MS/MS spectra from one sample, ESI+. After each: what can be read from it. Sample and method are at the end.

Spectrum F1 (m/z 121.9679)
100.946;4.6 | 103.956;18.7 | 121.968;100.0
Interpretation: Reads as inorganic or metal-containing ion. Estimated probability 0.80. Retention 507 s.

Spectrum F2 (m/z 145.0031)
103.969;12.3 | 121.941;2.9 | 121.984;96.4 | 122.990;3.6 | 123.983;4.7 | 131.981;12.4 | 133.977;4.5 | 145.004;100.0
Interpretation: Reads as inorganic or metal-containing ion. Estimated probability 0.80. Retention 570 s.

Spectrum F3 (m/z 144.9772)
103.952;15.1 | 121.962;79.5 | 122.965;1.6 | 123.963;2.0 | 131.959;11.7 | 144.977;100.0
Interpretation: Reads as inorganic or metal-containing ion. This scan alone may not settle the call. Estimated probability 0.70. Retention 594 s.

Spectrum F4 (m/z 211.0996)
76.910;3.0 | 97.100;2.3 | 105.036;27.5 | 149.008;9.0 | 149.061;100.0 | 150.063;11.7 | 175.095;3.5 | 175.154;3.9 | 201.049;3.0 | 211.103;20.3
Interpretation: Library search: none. Ranked ion formulas (unconfirmed): C8H19O4S+ (59% of fragment height). Retention 51 s.

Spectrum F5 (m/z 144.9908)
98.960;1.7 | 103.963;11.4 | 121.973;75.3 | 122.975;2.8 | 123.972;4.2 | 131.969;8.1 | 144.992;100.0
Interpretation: Reads as inorganic or metal-containing ion. Estimated probability 0.80. Retention 587 s.

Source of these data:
Mass spectrometer: maXis
Method: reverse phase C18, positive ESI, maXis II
Run type: blank
Study: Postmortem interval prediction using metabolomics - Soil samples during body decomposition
